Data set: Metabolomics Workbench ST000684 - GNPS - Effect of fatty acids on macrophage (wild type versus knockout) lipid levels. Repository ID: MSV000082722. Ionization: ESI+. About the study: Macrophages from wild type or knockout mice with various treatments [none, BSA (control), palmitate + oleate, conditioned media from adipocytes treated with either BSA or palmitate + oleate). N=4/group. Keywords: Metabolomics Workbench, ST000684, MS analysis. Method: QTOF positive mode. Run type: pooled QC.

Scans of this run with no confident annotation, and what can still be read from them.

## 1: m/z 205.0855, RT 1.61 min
strong (>30%): 149.0226 [C8H5O3+ loss of C4H8]
medium (5-30%): 121.0281 [C7H5O2+ loss of C5H8O]
weak (<5%): 65.0430 145.0078 152.0793
-> Likely Monobutyl phthalate, CCCCOC(=O)c1ccccc1C(=O)O or a close isomer (C12H14O4, [M+H-H2O]+). Confidence 0.81.
Candidates for C12H14O4 [M+H-H2O]+, with the chance of each: Monobutyl phthalate, CCCCOC(=O)c1ccccc1C(=O)O, p=38%; other, p=62%

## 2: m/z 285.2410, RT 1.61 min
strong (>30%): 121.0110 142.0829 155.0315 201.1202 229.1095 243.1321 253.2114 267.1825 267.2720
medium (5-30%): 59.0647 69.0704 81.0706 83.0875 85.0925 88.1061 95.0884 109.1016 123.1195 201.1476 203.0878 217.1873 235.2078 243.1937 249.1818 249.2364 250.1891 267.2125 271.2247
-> Tentative composition C17H33O3+. This scan alone may not settle the call.

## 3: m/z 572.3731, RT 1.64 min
strong (>30%): 184.0731 [C5H15NO4P+] 572.3688 [C30H55NO7P+ precursor]
weak (<5%): 425.3209 554.3547
-> Tentative composition C30H55NO7P+. Confidence 0.65.

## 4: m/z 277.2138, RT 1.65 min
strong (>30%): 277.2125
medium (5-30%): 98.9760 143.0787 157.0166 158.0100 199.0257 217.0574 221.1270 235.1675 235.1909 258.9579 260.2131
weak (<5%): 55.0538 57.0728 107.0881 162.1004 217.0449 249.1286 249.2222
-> Composition C16H30NaO2+; not identified further. This ion alone may not settle the call.

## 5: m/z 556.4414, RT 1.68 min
strong (>30%): 371.2274 [C16H35O9+ loss of C12H27N] 556.4424 [C28H62NO9+ precursor]
medium (5-30%): 133.0856 [C6H13O3+] 539.4161 [C28H59O9+ loss of NH3]
weak (<5%): 89.0607 177.1121 [C8H17O4+] 221.1375 283.1742 327.2035
-> Tentatively Octaethylene glycol monododecyl ether, CCCCCCCCCCCCOCCOCCOCCOCCOCCOCCOCCOCCO or a related isomer (C28H58O9, [M+NH4]+). Confidence 0.51.
Candidates for C28H58O9 [M+NH4]+, with the chance of each: Octaethylene glycol monododecyl ether, CCCCCCCCCCCCOCCOCCOCCOCCOCCOCCOCCOCCO, p=46%; other, p=54%

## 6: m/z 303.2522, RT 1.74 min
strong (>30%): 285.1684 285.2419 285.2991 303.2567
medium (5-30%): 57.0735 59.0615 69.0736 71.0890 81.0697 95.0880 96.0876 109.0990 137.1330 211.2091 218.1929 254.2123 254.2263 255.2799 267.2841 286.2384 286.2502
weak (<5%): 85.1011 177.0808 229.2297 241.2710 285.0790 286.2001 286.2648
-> Tentatively the lipid MG 14:0 (C17H34O4, [M+H]+).

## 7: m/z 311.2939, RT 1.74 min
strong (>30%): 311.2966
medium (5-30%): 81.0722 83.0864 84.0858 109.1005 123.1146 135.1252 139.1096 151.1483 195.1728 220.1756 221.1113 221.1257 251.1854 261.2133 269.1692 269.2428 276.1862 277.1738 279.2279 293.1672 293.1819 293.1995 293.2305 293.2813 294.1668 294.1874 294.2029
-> Neutral losses: H2O to 293.2813. Small ions: 151.1483 C11H19+, 109.1005 C8H13+.

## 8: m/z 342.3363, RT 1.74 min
strong (>30%): 283.2631 [C18H35O2+ loss of C3H9N] 342.3360 [C21H44NO2+ precursor]
medium (5-30%): 301.1408
-> Tentatively hexadecanoylcholine, CCCCCCCCCCCCCCCC(=O)OCC[N+](C)(C)C or a related isomer (C21H44NO2, [M]+). Confidence 0.53.
Candidates for C21H44NO2 [M]+, with the chance of each: hexadecanoylcholine, CCCCCCCCCCCCCCCC(=O)OCC[N+](C)(C)C, p=53%; other, p=47%

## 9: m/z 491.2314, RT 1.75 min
strong (>30%): 229.0019 [C5H11O6P2+] 435.1696 [C19H33O7P2+ loss of C4H8] 491.2296 [C23H41O7P2+ precursor]
medium (5-30%): 165.0297 183.0406 379.1067 [C15H25O7P2+ loss of C8H16]
weak (<5%): 117.0096
-> Tentative composition C23H41O7P2+. Likely class: Benzene and substituted derivatives. Confidence 0.59.

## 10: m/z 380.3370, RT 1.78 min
strong (>30%): 195.1221 [C8H19O5+ loss of C12H27N] 363.3106 [C20H43O5+ loss of NH3] 380.3359 [C20H46NO5+ precursor]
medium (5-30%): 89.0603 102.1273 133.0854 177.1127 251.0473
weak (<5%): 151.0961
-> Likely 3,6,9,12-Tetraoxatetracosan-1-ol, CCCCCCCCCCCCOCCOCCOCCOCCO or a close isomer (C20H42O5, [M+NH4]+). Likely class: Organooxygen compounds. Confidence 0.79.
Candidates for C20H42O5 [M+NH4]+, with the chance of each: 3,6,9,12-Tetraoxatetracosan-1-ol, CCCCCCCCCCCCOCCOCCOCCOCCO, p=79%; 2-[2-[2-[2-(3-methylundecoxy)ethoxy]ethoxy]ethoxy]ethanol, CCCCCCCCC(C)CCOCCOCCOCCOCCO, p=4%; other, p=17%

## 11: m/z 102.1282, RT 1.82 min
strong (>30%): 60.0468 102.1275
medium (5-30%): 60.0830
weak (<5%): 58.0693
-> Tentative composition C6H16N+. May be an in-source fragment.

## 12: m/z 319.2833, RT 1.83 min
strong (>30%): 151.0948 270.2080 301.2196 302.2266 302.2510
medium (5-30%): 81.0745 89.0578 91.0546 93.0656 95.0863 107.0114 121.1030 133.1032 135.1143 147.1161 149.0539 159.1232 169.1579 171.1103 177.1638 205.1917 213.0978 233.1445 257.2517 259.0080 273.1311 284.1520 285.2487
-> Small ions: 95.0863 C7H11+, 91.0546 C7H7+.

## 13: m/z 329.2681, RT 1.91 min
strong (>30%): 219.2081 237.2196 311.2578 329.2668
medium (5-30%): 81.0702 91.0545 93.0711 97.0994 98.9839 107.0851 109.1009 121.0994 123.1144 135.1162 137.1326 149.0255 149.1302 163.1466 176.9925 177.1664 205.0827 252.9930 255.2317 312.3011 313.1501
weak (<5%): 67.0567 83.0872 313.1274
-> Composition C19H37O4+; not identified further. This scan alone may not settle the call.

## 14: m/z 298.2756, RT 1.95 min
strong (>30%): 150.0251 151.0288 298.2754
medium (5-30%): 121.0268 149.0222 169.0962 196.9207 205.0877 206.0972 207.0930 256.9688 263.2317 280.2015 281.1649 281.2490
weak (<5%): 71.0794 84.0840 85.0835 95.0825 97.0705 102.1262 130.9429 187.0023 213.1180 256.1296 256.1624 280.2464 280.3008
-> Tentative composition C18H36NO2+. This scan alone may not settle the call.

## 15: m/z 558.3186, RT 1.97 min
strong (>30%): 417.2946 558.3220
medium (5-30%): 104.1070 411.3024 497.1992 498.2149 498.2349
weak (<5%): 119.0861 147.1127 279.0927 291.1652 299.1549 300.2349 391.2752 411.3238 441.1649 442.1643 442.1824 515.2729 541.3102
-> Tentative composition C28H49NO8P+.
